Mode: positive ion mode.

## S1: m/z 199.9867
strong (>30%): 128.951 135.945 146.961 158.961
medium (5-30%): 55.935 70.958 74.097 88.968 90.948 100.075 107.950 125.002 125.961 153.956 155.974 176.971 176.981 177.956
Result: Reads as inorganic or metal-containing ion. Elutes at 0.1 min.

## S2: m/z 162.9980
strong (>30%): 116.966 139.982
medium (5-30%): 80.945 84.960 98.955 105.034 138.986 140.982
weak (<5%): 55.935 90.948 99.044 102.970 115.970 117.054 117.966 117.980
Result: Reads as inorganic or metal-containing ion. Elutes at 0.1 min.

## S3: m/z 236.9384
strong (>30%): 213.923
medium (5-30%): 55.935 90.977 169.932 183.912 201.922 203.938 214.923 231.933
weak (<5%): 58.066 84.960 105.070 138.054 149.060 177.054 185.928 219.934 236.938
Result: Reads as inorganic or metal-containing ion. Elutes at 0.1 min.

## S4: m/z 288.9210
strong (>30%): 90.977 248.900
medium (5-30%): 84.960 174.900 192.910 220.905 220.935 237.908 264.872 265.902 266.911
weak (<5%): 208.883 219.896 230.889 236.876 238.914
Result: Reads as inorganic or metal-containing ion. Elutes at 0.1 min.

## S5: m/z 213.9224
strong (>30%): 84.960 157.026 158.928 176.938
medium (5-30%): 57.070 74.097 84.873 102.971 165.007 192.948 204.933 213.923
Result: Reads as inorganic or metal-containing ion. Elutes at 0.1 min.

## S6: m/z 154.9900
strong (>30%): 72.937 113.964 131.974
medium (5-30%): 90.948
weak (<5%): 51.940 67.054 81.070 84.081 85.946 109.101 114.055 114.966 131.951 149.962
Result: Reads as inorganic or metal-containing ion. Elutes at 0.1 min.

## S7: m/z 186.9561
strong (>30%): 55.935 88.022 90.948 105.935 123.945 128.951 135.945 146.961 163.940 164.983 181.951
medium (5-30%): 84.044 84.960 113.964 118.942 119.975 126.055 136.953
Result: Reads as inorganic or metal-containing ion. Elutes at 0.1 min.

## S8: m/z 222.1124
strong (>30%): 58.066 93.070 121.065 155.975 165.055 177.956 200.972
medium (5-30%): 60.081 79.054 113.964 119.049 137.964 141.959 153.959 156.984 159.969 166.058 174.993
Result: C12H16NO3+; most likely C12H15NO3 as [M+H]+. No structure assigned. Some main peaks are unassigned, so the spectrum may be mixed. Elutes at 0.2 min.

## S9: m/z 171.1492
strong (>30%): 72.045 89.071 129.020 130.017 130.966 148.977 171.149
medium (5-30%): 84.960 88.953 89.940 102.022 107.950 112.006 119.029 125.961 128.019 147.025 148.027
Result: Ion formula C9H19N2O+; adduct and structure open. A better scan would help confirm this. Some main peaks are unassigned, so the spectrum may be mixed. Elutes at 0.2 min.

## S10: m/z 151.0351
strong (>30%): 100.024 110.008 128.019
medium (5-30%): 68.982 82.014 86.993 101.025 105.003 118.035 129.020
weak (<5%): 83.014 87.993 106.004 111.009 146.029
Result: Probably not a sample metabolite as such: magnesium adduct ion, MgC5H7N2O2+. Elutes at 0.2 min.

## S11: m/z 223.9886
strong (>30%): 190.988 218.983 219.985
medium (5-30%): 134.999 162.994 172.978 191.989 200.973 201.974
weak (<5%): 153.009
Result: Reads as metal adduct ion. Elutes at 0.2 min.

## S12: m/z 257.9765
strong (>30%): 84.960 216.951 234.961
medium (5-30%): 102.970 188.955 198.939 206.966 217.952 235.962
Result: Reads as inorganic or metal-containing ion. Elutes at 0.2 min.

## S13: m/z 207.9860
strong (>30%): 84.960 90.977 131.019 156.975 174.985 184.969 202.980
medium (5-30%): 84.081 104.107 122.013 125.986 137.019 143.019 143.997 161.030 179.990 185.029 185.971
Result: Probably not a sample metabolite as such: calcium adduct ion, CaC6H6N3OS+. Elutes at 0.2 min.

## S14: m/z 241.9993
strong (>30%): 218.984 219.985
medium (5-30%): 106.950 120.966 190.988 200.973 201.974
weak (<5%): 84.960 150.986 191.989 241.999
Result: Reads as inorganic or metal-containing ion. Elutes at 0.2 min.

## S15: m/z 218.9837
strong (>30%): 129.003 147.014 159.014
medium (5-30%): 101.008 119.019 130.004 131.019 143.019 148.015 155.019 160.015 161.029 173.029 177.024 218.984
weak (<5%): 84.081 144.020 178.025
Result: Ion formula probably C7H4N2NaO3S+. This spectrum alone may not be enough to confirm it. Some main peaks are unassigned, so the spectrum may be mixed. Elutes at 0.2 min.

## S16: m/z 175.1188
strong (>30%): 60.056 70.065 [C4H8N+] 113.071 [C5H9N2O+ (loss of CH6N2O)] 116.070 [C5H10NO2+ (*CCCC(N)C(=O)O)] 159.076 175.119 [C6H15N4O2+ (precursor)]
medium (5-30%): 72.081 [C4H10N+] 87.044 [C4H7O2+ (loss of C2H8N4)] 98.060 [C5H8NO+ (loss of CH7N3O)] 112.076 114.055 [C5H8NO2+ (loss of CH7N3)] 115.086 [C5H11N2O+ (loss of CH4N2O)] 128.070 130.097 [C5H12N3O+ (loss of CH3NO)] 140.071 158.030 158.081 158.092 [C6H12N3O2+ (loss of NH3)]
Result: Likely Arginine, NC(N)=NCCCC(N)C(=O)O (C6H14N4O2, [M+H]+). Likely class: Carboxylic acids and derivatives. Elutes at 0.3 min.
Structure candidates for C6H14N4O2 [M+H]+, most likely first: Arginine, NC(N)=NCCCC(N)C(=O)O 0.90; something else 0.10

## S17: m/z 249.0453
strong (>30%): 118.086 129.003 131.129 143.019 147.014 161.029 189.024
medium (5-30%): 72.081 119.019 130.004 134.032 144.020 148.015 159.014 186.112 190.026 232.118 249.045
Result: Mass differences fit C2H4O2 to 189.024. Elutes at 0.3 min.

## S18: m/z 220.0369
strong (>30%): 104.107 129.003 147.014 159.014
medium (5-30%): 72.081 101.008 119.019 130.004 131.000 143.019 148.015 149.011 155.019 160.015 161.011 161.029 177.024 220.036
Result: Ion formula probably C9H11KNO3+. This spectrum alone may not be enough to confirm it. Some main peaks are unassigned, so the spectrum may be mixed. Elutes at 0.3 min.

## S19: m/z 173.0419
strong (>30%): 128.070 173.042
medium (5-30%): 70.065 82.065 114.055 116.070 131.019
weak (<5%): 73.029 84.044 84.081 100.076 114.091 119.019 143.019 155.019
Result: Unknown. Elutes at 0.3 min.

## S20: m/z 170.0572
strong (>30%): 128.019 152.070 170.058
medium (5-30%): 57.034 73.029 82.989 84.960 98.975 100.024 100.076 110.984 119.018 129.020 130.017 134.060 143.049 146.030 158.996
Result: Mass differences fit C3H9N to 110.984. Fragments with one fitting formula: 73.029 C3H5O2+, 57.034 C3H5O+. Elutes at 0.3 min.

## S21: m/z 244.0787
strong (>30%): 244.079 [C8H15NNaO6+ (precursor)]
medium (5-30%): 84.081 [C5H10N+] 112.050 226.069 [C8H13NNaO5+ (loss of H2O)]
weak (<5%): 70.065 [C4H8N+] 73.029 [C3H5O2+] 84.045 [C4H6NO+] 100.076 [C5H10NO+] 104.107 [C5H14NO+] 116.070 [C5H10NO2+] 124.037 [C4H7NNaO2+] 143.031 [C4H8NaO4+] 148.037 161.029 170.033 203.054 227.072 227.103
Result: [M+Na]+ of C8H15NO6; a weak lead is N-acetylglucosamine, CC(=O)NC1C(O)OC(CO)C(O)C1O or something close to it. Likely class: Organooxygen compounds. Elutes at 0.3 min.
Structure candidates for C8H15NO6 [M+Na]+, most likely first: N-acetylglucosamine, CC(=O)NC1C(O)OC(CO)C(O)C1O 0.35; N-Acetyl-D-Mannosamine, CC(=O)NC(C=O)C(O)C(O)C(O)CO 0.12; something else 0.53

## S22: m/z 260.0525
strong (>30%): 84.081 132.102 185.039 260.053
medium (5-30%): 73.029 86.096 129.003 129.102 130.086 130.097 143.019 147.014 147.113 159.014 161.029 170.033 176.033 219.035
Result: Fragments with one fitting formula: 73.029 C3H5O2+. Elutes at 0.3 min.

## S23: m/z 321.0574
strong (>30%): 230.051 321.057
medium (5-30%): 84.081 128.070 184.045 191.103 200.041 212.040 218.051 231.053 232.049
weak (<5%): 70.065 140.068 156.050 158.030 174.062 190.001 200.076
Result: Fragments with one fitting formula: 84.081 C5H10N+, 70.065 C4H8N+. Possible markers: 84.081 (lysine or pipecolate immonium). Elutes at 0.3 min.

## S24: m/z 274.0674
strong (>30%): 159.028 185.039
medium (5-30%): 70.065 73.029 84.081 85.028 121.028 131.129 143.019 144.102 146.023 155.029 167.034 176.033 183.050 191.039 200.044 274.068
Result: Fragments with one fitting formula: 85.028 C4H5O2+, 84.081 C5H10N+, 73.029 C3H5O2+, 70.065 C4H8N+. Possible markers: 70.065 (proline immonium). Elutes at 0.3 min.

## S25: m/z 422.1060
strong (>30%): 422.106 [C14H25KNO11+ (precursor)]
medium (5-30%): 84.081 [C5H10N+] 140.068 184.046 [C4H10NO7+] 198.985 228.996 271.006 [C5H12KO10+]
weak (<5%): 60.045 [C2H6NO+] 102.055 [C4H8NO2+] 112.051 116.071 [C5H10NO2+] 138.055 [C7H8NO2+] 143.019 [C2H7O7+] 180.975 [C2H6KO7+] 199.986 200.983 272.006 273.004 [C11H8KNO5+•]
Result: Ion formula probably C14H25KNO11+. This ion alone may not settle the call. Elutes at 0.3 min.

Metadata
Source: Mus musculus
Mass spectrometer: Q Exactive
Sample: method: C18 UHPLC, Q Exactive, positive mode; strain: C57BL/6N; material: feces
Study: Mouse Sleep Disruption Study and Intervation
